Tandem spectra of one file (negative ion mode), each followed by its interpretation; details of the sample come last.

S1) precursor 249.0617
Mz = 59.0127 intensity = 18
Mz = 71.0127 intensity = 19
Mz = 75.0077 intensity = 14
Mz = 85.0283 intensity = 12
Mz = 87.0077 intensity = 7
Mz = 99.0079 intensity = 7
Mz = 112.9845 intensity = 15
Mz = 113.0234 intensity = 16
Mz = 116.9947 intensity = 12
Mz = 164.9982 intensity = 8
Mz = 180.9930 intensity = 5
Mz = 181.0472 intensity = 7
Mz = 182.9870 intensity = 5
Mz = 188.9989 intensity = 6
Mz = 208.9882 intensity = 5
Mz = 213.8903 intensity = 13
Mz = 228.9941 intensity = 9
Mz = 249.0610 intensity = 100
C9H13O8-; most likely C9H14O8 as [M-H]-. No structure assigned. The spectrum may be mixed. Retention time: 5.5 min. Collision energy 40.

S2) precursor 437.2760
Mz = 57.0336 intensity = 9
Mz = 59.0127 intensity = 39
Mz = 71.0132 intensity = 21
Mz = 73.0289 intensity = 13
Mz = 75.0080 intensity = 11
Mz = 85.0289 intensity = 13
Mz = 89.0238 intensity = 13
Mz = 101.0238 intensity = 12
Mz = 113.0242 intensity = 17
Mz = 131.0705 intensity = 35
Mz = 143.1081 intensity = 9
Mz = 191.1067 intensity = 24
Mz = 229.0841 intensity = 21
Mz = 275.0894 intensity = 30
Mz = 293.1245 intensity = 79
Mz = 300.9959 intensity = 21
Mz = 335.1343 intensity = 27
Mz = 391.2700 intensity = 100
Ranked ion formulas (unconfirmed): C22H37N4O5- (71% of fragment height). The spectrum may be mixed. Retention time: 5.5 min. Collision energy 40.

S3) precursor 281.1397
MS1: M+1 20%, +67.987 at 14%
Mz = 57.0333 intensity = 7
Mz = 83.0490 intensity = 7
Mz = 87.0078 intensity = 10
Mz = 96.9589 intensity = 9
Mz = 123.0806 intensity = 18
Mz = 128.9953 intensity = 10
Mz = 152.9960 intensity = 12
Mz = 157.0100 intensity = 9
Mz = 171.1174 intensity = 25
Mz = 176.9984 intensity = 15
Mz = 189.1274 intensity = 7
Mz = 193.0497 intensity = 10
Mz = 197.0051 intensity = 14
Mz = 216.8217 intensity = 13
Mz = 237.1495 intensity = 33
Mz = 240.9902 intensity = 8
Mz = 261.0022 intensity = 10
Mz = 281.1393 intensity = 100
Tentative composition C15H21O5-. Retention time: 5.5 min. Collision energy 40.

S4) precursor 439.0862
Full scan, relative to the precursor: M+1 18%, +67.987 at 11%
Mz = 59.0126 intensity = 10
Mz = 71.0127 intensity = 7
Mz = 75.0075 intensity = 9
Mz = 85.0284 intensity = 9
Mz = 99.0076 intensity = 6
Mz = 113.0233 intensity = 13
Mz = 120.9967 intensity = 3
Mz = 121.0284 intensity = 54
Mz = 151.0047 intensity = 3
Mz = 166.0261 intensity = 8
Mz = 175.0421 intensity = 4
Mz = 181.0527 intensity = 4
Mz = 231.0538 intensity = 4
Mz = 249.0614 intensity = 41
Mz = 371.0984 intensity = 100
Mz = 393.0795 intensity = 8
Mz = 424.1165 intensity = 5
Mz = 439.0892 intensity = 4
Ion formula C17H20NaO12-; adduct and structure open. This ion alone may not settle the call. Retention time: 5.5 min. Collision energy 40.

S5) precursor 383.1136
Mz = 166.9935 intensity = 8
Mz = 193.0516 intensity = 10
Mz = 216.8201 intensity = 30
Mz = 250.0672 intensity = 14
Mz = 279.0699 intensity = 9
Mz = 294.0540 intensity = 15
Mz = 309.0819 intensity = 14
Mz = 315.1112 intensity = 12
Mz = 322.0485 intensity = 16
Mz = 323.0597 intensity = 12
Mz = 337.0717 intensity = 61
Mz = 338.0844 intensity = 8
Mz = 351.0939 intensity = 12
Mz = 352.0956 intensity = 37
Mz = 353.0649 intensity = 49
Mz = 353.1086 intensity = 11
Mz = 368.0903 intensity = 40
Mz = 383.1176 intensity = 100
Unassigned. The spectrum may be mixed. Retention time: 5.5 min. Collision energy 40.

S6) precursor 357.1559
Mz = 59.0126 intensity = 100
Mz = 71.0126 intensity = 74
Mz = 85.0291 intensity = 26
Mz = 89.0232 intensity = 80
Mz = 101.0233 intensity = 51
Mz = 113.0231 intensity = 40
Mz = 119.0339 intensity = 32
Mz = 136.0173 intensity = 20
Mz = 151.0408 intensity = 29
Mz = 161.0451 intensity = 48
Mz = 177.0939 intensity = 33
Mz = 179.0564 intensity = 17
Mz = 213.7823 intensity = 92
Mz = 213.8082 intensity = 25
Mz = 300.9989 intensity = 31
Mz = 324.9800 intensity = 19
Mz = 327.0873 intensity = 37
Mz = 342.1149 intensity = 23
C17H25O8-; most likely C17H26O8 as [M-H]-. No structure assigned. The spectrum may be mixed. Retention time: 5.5 min. Collision energy 40.

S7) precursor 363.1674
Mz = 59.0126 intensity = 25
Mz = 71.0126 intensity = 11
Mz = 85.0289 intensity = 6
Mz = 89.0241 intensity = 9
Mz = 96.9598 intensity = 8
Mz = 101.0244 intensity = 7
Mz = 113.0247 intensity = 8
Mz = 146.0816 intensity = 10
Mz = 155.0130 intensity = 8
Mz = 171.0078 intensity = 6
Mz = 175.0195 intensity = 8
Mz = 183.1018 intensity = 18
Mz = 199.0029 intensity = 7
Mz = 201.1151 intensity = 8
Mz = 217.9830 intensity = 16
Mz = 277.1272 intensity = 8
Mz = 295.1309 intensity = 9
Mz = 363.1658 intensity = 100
Tentative composition C17H23N4O5-. The spectrum may be mixed. Retention time: 5.5 min. Collision energy 40.

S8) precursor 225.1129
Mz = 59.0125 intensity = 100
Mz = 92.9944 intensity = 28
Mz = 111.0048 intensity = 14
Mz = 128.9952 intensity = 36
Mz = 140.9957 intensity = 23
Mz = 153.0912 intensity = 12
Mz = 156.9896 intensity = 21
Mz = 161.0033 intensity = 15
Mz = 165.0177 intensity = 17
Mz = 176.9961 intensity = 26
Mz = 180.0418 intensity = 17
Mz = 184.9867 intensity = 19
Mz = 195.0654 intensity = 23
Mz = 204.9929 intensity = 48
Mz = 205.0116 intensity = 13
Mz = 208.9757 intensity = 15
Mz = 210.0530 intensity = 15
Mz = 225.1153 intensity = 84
No annotation. The spectrum may be mixed. Retention time: 5.5 min. Collision energy 40.

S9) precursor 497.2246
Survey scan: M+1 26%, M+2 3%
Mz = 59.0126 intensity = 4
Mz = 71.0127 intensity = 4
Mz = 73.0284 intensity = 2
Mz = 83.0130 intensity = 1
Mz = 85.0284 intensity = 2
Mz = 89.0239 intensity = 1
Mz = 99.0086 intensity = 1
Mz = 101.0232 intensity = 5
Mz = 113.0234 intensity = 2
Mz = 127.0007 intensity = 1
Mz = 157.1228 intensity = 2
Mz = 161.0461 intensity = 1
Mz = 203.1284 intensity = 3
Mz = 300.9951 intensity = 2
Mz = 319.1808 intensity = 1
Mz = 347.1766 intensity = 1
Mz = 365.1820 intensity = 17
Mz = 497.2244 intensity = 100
Unknown. Retention time: 5.5 min. Collision energy 40.

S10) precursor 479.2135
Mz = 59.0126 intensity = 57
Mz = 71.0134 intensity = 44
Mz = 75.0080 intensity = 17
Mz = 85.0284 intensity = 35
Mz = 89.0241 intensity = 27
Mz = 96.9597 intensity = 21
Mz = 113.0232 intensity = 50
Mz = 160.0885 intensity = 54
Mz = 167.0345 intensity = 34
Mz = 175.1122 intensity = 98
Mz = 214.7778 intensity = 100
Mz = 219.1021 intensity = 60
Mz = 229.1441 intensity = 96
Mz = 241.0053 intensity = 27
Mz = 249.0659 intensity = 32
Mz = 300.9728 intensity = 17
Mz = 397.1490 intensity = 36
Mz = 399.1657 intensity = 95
No annotation. The spectrum may be mixed. Retention time: 5.5 min. Collision energy 40.

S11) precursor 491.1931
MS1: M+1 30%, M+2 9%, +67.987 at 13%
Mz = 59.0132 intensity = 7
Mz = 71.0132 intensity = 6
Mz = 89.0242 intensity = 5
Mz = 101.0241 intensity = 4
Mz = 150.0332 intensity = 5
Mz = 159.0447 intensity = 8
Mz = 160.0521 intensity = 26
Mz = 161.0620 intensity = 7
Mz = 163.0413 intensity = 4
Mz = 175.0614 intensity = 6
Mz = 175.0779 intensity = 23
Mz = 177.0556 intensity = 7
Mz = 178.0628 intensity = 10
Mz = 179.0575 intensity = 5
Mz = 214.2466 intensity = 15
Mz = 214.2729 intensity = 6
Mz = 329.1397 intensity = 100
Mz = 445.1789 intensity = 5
Tentative composition C25H31O10-. Retention time: 5.5 min. Collision energy 40.

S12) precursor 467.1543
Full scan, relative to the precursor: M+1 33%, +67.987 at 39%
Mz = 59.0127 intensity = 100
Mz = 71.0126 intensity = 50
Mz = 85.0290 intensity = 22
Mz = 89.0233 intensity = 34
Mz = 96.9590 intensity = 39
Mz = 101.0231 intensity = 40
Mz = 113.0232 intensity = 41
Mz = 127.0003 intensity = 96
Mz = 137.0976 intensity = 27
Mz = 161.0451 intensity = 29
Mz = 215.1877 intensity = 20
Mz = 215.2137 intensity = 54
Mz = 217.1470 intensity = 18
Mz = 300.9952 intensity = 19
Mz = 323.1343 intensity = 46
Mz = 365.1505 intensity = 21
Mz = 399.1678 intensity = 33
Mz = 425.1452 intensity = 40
Reads as magnesium adduct ion (MgC18H32O10Cl-). Retention time: 5.5 min. Collision energy 40.

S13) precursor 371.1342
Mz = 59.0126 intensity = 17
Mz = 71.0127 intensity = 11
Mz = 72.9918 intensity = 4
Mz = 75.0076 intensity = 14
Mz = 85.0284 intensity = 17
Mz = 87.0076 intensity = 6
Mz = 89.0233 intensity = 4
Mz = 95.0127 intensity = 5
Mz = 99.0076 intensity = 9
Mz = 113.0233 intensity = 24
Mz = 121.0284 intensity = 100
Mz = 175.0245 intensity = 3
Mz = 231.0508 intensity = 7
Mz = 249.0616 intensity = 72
Ion formula C17H23O9-; adduct and structure open. A better scan would help confirm this. The spectrum may be mixed. Retention time: 5.5 min. Collision energy 40.
Peak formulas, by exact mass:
  59.0126 = C2H3O2-
  71.0127 = C3H3O2-
  75.0076 = C2H3O3-
  85.0284 = C4H5O2-
  87.0076 = C3H3O3-
  95.0127 = C5H3O2-
  99.0076 = C4H3O3-
  113.0233 = C5H5O3-
  121.0284 = C7H5O2-

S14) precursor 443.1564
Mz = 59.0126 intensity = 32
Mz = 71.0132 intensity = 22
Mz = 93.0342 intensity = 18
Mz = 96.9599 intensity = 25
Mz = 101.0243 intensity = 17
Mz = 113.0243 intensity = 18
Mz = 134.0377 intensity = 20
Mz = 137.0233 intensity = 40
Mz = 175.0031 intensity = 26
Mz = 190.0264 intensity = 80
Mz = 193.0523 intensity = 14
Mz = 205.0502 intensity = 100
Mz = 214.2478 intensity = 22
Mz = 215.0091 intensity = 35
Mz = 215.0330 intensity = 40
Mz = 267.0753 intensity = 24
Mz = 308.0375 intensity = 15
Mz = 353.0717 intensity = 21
Unassigned. The spectrum may be mixed. Retention time: 5.5 min. Collision energy 40.

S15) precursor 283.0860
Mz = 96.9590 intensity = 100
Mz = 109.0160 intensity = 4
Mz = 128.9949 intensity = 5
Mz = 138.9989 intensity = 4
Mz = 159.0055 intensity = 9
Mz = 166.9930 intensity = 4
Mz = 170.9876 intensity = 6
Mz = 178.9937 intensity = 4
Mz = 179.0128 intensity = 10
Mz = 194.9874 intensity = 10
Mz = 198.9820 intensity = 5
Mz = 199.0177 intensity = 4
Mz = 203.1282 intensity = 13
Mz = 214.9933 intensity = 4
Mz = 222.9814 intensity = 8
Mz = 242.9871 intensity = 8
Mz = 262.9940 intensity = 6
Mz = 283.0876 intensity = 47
Tentative composition C10H19O7S-. The spectrum may be mixed. Retention time: 5.5 min. Collision energy 40.
Peak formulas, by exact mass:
  96.9590 = HO4S-
  203.1282 = C10H19O4- (loss of SO3)

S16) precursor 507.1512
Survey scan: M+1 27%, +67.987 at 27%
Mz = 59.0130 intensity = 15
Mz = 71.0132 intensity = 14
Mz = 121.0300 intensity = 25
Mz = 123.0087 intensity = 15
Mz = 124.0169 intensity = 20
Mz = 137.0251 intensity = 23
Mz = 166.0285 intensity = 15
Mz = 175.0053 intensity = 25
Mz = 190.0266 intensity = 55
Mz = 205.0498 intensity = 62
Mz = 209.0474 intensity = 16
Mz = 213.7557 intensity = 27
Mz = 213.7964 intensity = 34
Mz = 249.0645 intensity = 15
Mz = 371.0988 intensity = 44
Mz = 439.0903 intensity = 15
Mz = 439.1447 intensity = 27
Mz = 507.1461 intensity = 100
Tentative composition C24H27O12-. This ion alone may not settle the call. Retention time: 5.5 min. Collision energy 40.

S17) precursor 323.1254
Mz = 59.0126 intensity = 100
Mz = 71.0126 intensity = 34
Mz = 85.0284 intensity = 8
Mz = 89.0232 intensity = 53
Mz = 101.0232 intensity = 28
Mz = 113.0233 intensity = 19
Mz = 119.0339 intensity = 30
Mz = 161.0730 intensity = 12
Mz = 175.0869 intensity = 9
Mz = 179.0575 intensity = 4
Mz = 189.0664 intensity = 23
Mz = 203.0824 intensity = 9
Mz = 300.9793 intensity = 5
Not annotated. The spectrum may be mixed. Retention time: 5.5 min. Collision energy 40.

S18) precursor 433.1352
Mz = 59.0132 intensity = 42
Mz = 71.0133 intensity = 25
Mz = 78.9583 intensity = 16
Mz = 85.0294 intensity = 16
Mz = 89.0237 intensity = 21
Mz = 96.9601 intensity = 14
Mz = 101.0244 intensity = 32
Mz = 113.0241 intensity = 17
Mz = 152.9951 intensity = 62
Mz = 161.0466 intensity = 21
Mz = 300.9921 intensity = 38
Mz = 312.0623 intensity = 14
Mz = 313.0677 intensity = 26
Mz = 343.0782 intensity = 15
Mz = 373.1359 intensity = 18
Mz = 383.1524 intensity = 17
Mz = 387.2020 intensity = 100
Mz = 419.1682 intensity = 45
Tentative composition C18H25O12-. The spectrum may be mixed. Retention time: 5.5 min. Collision energy 40.

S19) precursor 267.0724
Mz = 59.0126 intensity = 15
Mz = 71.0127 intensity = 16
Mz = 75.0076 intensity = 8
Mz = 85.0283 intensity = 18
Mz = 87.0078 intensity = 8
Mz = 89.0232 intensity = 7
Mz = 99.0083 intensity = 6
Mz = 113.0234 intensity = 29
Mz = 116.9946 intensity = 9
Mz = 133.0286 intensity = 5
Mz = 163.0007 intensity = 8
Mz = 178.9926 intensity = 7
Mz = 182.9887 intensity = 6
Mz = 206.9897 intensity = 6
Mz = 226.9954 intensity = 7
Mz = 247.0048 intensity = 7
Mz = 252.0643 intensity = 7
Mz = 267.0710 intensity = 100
Tentative composition C9H15O9-. The spectrum may be mixed. Retention time: 5.5 min. Collision energy 40.
Peak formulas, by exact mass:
  59.0126 = C2H3O2-
  71.0127 = C3H3O2-
  75.0076 = C2H3O3-
  85.0283 = C4H5O2-
  87.0078 = C3H3O3-
  89.0232 = C3H5O3-
  99.0083 = C4H3O3-
  113.0234 = C5H5O3-
  133.0286 = C8H5O2-
  267.0710 = C9H15O9- (precursor)

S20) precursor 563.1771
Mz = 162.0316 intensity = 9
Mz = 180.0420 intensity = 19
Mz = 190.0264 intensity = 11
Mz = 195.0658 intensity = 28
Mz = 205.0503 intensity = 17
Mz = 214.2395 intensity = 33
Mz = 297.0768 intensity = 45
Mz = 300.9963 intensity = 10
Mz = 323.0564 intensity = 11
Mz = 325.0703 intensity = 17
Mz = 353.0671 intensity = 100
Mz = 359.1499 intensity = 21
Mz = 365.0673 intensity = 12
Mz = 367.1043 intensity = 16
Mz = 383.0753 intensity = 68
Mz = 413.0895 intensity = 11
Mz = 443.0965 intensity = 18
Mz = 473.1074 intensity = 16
Tentative composition C27H31O13-. This ion alone may not settle the call. The spectrum may be mixed. Retention time: 5.5 min. Collision energy 40.

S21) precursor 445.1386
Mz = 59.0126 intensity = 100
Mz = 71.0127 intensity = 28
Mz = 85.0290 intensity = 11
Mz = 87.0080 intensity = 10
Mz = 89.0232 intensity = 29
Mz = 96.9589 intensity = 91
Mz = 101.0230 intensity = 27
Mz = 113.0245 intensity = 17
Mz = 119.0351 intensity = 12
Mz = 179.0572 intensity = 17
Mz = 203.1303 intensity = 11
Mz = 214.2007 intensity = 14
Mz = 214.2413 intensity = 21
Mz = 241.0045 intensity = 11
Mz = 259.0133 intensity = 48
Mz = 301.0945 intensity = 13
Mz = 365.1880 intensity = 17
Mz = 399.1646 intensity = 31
Not annotated. The spectrum may be mixed. Retention time: 5.5 min. Collision energy 40.

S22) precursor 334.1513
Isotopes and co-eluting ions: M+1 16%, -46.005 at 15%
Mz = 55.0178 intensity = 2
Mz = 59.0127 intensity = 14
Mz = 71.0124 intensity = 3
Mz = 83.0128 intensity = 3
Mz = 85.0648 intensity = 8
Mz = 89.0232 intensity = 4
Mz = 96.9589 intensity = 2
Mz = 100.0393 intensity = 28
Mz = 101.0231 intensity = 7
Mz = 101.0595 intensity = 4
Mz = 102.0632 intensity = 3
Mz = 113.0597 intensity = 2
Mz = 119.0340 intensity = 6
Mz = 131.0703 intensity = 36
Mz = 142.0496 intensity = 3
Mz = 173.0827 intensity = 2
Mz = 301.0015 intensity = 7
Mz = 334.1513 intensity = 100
Mass differences fit C8H13NO5 to 131.0703. Retention time: 5.5 min. Collision energy 40.

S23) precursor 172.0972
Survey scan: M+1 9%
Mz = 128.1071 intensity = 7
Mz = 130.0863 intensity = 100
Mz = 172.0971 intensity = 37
C8H14NO3-; most likely C8H15NO3 as [M-H]-. No structure assigned. Retention time: 5.5 min. Collision energy 40.
Peak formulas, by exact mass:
  128.1071 = C7H14NO- (loss of CO2)
  130.0863 = C6H12NO2- (loss of C2H2O)
  172.0971 = C8H14NO3- (precursor)
Candidates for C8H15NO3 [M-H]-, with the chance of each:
  N-acetyl-l-leucine, CC(=O)NC(CC(C)C)C(=O)O (0.18)
  N-Acetyl-allo-isoleucine, CCC(C)C(NC(C)=O)C(=O)O (0.08)
  6-Acetamidohexanoic acid, CC(=O)NCCCCCC(=O)O (0.06)
  something else (0.68)

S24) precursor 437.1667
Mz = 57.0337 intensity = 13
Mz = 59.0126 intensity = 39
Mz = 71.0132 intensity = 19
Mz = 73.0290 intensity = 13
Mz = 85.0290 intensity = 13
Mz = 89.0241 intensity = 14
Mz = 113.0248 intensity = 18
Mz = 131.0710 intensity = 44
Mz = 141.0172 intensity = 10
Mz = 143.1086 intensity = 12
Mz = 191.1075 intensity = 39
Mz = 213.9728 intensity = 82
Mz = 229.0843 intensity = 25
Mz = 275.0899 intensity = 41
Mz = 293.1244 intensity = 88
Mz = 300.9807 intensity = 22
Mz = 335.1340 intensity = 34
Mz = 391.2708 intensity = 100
Ion formula C18H29O12-; adduct and structure open. The spectrum may be mixed. Retention time: 5.5 min. Collision energy 40.

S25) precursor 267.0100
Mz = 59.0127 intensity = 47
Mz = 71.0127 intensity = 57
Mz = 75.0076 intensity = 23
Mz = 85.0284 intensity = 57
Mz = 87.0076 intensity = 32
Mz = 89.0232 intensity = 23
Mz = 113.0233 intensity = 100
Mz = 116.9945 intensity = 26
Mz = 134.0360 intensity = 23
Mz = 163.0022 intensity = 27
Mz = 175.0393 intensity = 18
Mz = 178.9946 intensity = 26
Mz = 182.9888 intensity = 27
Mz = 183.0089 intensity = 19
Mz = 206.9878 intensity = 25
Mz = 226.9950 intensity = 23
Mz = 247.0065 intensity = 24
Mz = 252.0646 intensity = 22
Unassigned. The spectrum may be mixed. Retention time: 5.5 min. Collision energy 40.

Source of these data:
Organism: Triticum aestivum
Acquired on: Thermo Q Exactive HF-X Orbitrap
Sample: strain: Zhoumai 22; material: grain; method: negative polarity, C18; extract: 80% methanol; chromatography: Reversed phase; Thermo Hypersil GOLD C18 (100 x 2.1mm, 1.9um); cultivar: ZM22
Study: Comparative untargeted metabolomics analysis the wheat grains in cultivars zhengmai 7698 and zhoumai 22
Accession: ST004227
